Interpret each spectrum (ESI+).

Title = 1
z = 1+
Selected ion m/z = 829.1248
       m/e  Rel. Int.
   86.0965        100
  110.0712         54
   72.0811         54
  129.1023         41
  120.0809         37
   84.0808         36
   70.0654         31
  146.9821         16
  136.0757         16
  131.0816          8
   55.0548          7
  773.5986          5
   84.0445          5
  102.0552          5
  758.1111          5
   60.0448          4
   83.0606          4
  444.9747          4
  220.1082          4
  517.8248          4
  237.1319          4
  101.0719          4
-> Low-mass fragments fit 136.0757 C8H10NO+, 131.0816 C5H11N2O2+, 129.1023 C6H13N2O+, 120.0809 C8H10N+, 110.0712 C5H8N3+, 86.0965 C5H12N+, 84.0808 C5H10N+, 84.0445 C4H6NO+, 72.0811 C4H10N+, 70.0654 C4H8N+, 55.0548 C4H7+. No confident formula. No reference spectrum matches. Elutes at 295 s.

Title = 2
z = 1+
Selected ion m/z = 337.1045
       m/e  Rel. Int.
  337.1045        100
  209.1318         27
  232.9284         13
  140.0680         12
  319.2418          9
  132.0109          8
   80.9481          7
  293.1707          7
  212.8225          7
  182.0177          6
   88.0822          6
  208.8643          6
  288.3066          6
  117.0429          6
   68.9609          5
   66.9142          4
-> Ion formula C18H18NaO5+; adduct and structure open. Another ion of the same compound would help confirm this. Elutes at 296 s.

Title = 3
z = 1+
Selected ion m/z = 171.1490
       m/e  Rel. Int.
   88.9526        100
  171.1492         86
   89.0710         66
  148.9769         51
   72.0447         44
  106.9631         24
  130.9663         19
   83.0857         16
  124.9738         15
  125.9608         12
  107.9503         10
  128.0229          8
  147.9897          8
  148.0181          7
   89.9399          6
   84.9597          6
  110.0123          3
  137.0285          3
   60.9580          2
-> Ion formula probably C9H19N2O+. This scan alone may not settle the call. Some main peaks are unassigned, so the spectrum may be mixed. Elutes at 292 s.

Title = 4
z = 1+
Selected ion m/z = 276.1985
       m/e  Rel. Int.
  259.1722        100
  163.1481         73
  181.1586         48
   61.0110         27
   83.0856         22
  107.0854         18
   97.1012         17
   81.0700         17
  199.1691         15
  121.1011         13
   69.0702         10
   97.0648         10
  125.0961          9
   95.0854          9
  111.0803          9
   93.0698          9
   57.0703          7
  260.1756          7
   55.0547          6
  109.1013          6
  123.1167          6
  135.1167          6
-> Mass differences fit NH3 to 259.1722. Formula candidates: C14H30NO2S+ (score 0.79, explains 97%). The first would be C14H29NO2S as [M+H]+. If C14H30NO2S+: fragment formulas: 259.1722 C14H27O2S+, 199.1691 C12H23O2+, 181.1586 C12H21O+, 163.1481 C12H19+, 135.1167 C10H15+, 125.0961 C8H13O+, 123.1167 C9H15+, 121.1011 C9H13+, 111.0803 C7H11O+, 109.1013 C8H13+, 107.0854 C8H11+, 97.1012 C7H13+, 97.0648 C6H9O+, 95.0854 C7H11+, 93.0698 C7H9+, 83.0856 C6H11+, 81.0700 C6H9+, 69.0702 C5H9+, 61.0110 C2H5S+, 57.0703 C4H9+, 55.0547 C4H7+. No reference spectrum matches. Elutes at 290 s.

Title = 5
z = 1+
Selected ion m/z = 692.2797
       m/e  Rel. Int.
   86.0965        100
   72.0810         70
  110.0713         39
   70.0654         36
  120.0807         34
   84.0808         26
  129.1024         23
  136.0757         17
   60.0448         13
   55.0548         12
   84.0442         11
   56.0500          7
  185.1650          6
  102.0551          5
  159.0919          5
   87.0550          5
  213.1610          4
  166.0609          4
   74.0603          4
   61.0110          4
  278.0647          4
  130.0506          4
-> Low-mass fragments fit 159.0919 C10H11N2+, 136.0757 C8H10NO+, 129.1024 C6H13N2O+, 120.0807 C8H10N+, 110.0713 C5H8N3+, 102.0551 C4H8NO2+, 86.0965 C5H12N+, 84.0808 C5H10N+, 84.0442 C4H6NO+, 72.0810 C4H10N+, 70.0654 C4H8N+, 60.0448 C2H6NO+, 56.0500 C3H6N+, 55.0548 C4H7+. No confident formula. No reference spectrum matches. Elutes at 280 s.

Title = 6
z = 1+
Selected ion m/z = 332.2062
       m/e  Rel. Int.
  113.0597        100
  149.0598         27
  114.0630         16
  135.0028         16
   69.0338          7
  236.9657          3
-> Ion formula probably C16H30NO6+. Confidence 0.70. Elutes at 295 s.
Ranked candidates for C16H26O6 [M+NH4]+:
- C=C(C)C(=O)OCCOCCCCOCCOC(=O)C(=C)C: 0.38
- other: 0.62
Annotated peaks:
- 149.0598 C9H9O2+
- 113.0597 C6H9O2+
- 69.0338 C4H5O+

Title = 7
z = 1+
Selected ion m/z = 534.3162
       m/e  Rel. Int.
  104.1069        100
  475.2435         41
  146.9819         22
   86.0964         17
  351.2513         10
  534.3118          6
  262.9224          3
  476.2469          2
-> A weak lead: LPC 16:0;O, C24H50NO8P, [M+Na]+. Confidence 0.97. Elutes at 290 s.
Annotated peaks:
- 534.3118 C24H50NNaO8P+ precursor
- 475.2435 C21H41NaO8P+ (C3H9N lost)
- 351.2513 C19H36NaO4+
- 146.9819 C2H5NaO4P+
- 104.1069 C5H14NO+
- 86.0964 C5H12N+

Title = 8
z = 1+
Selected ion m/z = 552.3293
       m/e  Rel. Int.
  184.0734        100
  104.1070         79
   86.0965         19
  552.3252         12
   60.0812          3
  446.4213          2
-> A weak lead: LPC 18:2;O2, C26H50NO9P, [M+H]+. Confidence 0.91. Elutes at 300 s.
Annotated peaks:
- 552.3252 C26H51NO9P+ precursor
- 184.0734 C5H15NO4P+
- 104.1070 C5H14NO+
- 86.0965 C5H12N+

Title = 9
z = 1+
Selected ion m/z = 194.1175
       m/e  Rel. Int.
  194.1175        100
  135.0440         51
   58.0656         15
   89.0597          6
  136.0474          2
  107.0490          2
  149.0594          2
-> Tentatively (4-carboxyphenyl)methyl-trimethylazanium, C[N+](C)(C)Cc1ccc(C(=O)O)cc1 (C11H16NO2, [M]+). Confidence 0.57. Elutes at 289 s.
Ranked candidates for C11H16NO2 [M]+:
- (4-carboxyphenyl)methyl-trimethylazanium, C[N+](C)(C)Cc1ccc(C(=O)O)cc1: 0.57
- (3-carboxyphenyl)methyl-trimethylazanium, C[N+](C)(C)Cc1cccc(C(=O)O)c1: 0.06
- other: 0.37
Annotated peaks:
- 194.1175 C11H16NO2+ precursor
- 135.0440 C8H7O2+ (C3H9N lost)
- 58.0656 C3H8N+

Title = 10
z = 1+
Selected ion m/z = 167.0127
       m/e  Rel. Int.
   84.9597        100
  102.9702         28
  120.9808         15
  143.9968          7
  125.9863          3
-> Likely inorganic or metal-containing ion. Confidence 0.80. Elutes at 299 s.

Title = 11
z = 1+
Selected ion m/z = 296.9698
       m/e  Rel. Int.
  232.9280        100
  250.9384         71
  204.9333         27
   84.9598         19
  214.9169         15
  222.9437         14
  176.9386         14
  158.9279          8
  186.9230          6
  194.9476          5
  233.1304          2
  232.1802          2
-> Likely inorganic or metal-containing ion. Confidence 0.80. Elutes at 297 s.

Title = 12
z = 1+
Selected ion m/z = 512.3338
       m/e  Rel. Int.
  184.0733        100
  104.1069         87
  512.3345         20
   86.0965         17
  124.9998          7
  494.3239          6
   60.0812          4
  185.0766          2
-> A weak lead: LPC 16:0;O, C24H50NO8P, [M+H]+. Confidence 0.99. Elutes at 288 s.
Annotated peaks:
- 512.3345 C24H51NO8P+ precursor
- 494.3239 C24H49NO7P+ (H2O lost)
- 184.0733 C5H15NO4P+
- 124.9998 C2H6O4P+
- 104.1069 C5H14NO+
- 86.0965 C5H12N+

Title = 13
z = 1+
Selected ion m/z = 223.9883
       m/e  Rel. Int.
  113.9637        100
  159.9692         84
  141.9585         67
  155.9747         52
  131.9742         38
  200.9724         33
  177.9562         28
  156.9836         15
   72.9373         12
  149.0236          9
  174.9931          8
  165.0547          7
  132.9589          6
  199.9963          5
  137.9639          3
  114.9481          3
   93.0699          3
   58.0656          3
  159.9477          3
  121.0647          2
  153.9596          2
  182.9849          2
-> Likely inorganic or metal-containing ion. Confidence 0.80. Elutes at 297 s.

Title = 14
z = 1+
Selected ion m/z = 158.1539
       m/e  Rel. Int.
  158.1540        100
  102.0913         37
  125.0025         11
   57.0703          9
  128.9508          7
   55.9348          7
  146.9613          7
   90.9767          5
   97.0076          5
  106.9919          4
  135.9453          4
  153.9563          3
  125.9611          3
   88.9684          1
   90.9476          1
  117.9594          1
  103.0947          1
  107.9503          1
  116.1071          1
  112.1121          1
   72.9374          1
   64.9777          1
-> Ion C9H20NO+, likely [M+H]+ of C9H19NO; structure open. Confidence 0.89. Elutes at 299 s.
Ranked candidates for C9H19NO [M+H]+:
- 3-methyl-N-(2-methylpropyl)butanamide, CC(C)CNC(=O)CC(C)C: 0.06
- N-(2-methylpropyl)pentanamide, CCCCC(=O)NCC(C)C: 0.06
- N,N-dibutylformamide, CCCCN(C=O)CCCC: 0.05
- other: 0.83
Annotated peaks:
- 158.1540 C9H20NO+ precursor
- 102.0913 C5H12NO+ (C4H8 lost)
- 57.0703 C4H9+

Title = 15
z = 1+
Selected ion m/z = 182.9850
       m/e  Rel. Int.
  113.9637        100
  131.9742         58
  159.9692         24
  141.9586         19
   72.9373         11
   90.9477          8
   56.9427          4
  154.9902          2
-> Likely inorganic or metal-containing ion. Confidence 0.80. Elutes at 287 s.

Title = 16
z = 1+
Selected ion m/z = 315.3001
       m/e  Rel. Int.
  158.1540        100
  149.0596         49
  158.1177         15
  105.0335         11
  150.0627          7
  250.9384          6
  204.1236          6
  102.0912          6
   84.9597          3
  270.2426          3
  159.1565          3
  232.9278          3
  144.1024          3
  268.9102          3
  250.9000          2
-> Ion formula probably C18H39N2O2+. Confidence 0.62. Elutes at 278 s.
Annotated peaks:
- 158.1540 C9H20NO+
- 158.1177 C8H16NO2+
- 102.0912 C5H12NO+

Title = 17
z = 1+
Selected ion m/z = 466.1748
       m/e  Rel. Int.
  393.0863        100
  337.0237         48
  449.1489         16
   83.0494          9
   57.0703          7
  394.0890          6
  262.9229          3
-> Mass differences fit NH3 to 449.1489. Formula candidates: C28H24N3O4+ (score 0.52, explains 66%). If C28H24N3O4+: assigned ions: 449.1489 C28H21N2O4+, 393.0863 C24H13N2O4+, 83.0494 C5H7O+, 57.0703 C4H9+. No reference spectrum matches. Elutes at 293 s.

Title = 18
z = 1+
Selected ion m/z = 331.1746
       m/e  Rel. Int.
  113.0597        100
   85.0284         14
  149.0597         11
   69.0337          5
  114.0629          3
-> Ion formula probably C16H27O7+. Another ion of the same compound would help confirm this. Confidence 0.71. Elutes at 295 s.
Annotated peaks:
- 149.0597 C9H9O2+
- 113.0597 C6H9O2+
- 85.0284 C4H5O2+
- 69.0337 C4H5O+

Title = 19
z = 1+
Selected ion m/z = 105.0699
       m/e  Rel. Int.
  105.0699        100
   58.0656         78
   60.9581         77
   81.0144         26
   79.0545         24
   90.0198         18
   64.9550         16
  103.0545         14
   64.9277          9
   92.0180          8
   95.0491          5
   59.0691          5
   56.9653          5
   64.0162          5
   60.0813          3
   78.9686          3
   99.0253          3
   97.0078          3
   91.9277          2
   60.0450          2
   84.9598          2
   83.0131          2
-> Ion formula probably C8H9+. Some main peaks are unassigned, so the spectrum may be mixed. Elutes at 300 s.

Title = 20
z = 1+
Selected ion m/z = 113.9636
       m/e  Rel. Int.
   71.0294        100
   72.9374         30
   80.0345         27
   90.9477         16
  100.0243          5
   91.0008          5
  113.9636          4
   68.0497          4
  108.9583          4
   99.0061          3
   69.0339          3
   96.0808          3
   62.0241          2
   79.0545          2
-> Probably not a sample metabolite as such: iron adduct ion, FeC2H4NO+. This scan alone may not settle the call. Confidence 0.95. Elutes at 289 s.

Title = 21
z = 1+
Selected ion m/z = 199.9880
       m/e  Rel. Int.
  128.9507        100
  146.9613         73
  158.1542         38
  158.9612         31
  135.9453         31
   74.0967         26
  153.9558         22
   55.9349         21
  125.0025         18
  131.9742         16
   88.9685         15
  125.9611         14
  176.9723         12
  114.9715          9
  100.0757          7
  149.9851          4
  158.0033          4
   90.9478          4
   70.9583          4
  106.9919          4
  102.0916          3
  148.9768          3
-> Probably not a sample metabolite as such: iron adduct ion, FeC5H8N2O3+. Confidence 0.93. Elutes at 299 s.

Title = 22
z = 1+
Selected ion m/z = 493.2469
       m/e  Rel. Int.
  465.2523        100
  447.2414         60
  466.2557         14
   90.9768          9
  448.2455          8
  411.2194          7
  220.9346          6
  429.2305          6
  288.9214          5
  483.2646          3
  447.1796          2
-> Mass differences fit CO to 465.2523, CH2O2 to 447.2414. No confident formula. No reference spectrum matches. Elutes at 298 s.
